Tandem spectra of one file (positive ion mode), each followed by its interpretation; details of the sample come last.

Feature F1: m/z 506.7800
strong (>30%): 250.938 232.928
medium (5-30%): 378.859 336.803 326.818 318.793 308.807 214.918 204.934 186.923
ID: Reads as inorganic or metal-containing ion. tR 723 s.

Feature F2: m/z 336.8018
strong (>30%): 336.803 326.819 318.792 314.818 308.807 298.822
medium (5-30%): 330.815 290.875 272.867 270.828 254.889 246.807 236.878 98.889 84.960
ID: Reads as inorganic or metal-containing ion. tR 727 s.

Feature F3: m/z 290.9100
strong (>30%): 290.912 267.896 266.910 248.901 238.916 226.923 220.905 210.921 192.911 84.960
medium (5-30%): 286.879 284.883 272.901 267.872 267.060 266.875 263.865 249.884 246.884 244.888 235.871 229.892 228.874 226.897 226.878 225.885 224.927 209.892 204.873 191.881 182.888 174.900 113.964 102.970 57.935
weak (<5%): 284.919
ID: Reads as inorganic or metal-containing ion. tR 727 s.

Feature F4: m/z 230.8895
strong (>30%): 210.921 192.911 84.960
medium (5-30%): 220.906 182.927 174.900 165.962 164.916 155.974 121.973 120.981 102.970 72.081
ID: Reads as inorganic or metal-containing ion. tR 724 s.

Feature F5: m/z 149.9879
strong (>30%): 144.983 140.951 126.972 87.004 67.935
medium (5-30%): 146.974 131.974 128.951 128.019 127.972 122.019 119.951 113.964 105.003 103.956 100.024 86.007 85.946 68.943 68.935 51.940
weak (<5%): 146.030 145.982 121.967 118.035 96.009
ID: Reads as inorganic or metal-containing ion. tR 723 s.

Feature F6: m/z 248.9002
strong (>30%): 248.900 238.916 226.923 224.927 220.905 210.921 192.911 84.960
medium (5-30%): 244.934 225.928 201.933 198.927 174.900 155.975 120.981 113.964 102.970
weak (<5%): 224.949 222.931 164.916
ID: Reads as inorganic or metal-containing ion. tR 725 s.

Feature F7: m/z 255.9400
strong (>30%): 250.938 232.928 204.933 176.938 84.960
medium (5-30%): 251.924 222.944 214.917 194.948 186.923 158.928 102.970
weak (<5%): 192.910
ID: Reads as inorganic or metal-containing ion. tR 723 s.

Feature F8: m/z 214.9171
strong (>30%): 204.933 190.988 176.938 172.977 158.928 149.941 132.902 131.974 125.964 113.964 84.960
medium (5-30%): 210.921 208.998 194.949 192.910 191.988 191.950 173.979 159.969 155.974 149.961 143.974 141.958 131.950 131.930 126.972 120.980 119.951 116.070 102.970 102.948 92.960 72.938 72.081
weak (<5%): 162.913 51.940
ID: Reads as inorganic or metal-containing ion. tR 726 s.

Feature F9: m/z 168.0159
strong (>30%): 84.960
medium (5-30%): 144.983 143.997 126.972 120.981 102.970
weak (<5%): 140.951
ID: Reads as inorganic or metal-containing ion. tR 726 s.

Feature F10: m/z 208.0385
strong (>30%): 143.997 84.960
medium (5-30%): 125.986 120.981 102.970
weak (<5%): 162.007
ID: Probably not a sample metabolite as such: calcium adduct ion, CaC7H10N3O2+. tR 722 s.

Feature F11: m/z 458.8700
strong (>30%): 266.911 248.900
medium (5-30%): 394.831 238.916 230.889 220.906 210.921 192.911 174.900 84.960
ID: Reads as inorganic or metal-containing ion. tR 722 s.

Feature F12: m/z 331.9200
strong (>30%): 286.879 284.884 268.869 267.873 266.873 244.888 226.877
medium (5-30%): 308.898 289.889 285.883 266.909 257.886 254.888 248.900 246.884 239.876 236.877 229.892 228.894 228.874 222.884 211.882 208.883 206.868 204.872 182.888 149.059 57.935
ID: Reads as inorganic or metal-containing ion. tR 722 s.

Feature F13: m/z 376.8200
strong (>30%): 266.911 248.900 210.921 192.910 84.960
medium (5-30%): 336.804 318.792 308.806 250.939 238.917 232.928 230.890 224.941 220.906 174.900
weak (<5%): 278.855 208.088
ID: Reads as inorganic or metal-containing ion. tR 723 s.

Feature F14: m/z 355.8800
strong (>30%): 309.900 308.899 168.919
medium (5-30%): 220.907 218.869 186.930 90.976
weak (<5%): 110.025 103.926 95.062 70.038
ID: Reads as inorganic or metal-containing ion. tR 725 s.

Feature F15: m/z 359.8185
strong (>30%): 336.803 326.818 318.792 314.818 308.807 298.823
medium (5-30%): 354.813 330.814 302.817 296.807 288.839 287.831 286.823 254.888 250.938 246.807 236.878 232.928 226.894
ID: Reads as inorganic or metal-containing ion. tR 721 s.

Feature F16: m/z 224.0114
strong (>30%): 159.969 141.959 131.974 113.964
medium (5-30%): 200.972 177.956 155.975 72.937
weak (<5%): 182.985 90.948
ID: Reads as inorganic or metal-containing ion. tR 721 s.

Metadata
Source: Homo sapiens
Instrument: Q Exactive
Preparation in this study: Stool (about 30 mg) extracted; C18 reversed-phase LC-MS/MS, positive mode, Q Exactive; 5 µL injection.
Clinical group: inflammatory bowel disease
Material: feces
Method: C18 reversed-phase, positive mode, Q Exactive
Data set: SEED - Hyperbaric
